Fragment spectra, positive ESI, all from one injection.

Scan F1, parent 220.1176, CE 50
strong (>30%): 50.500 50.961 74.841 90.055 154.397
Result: Ion formula C9H18NO5+; adduct and structure open. This scan alone may not settle the call. Much of the strong signal is not assigned to this ion. Retention time: 97 s.

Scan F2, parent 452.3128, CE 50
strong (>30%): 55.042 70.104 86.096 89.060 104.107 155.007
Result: Ion formula probably C22H47NO6P+. The spectrum may be mixed. Retention time: 97 s.
Annotated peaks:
104.107: C5H14NO+
86.096: C5H12N+

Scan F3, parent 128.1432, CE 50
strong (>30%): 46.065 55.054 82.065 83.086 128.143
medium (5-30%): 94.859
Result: Ion C8H18N+, likely [M+H]+ of C8H17N; structure open. Class: Organonitrogen compounds. Retention time: 97 s.
Annotated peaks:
128.143: C8H18N+ precursor
83.086: C6H11+ (loss of C2H7N)
55.054: C4H7+ (loss of C4H11N)
46.065: C2H8N+ (loss of C6H10)
Chance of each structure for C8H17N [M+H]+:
30% N,N-Dimethylcyclohexanamine, CN(C)C1CCCCC1
14% N-Ethylcyclohexylamine, CCNC1CCCCC1
56% other

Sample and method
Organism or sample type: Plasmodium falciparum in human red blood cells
Mass spectrometer: Thermo Orbitrap Exploris 240
Time: 8 h
Treatment: vehicle (DMSO)
Material: red blood cells
Health: infected
Strain: PfD7-GFP
Sample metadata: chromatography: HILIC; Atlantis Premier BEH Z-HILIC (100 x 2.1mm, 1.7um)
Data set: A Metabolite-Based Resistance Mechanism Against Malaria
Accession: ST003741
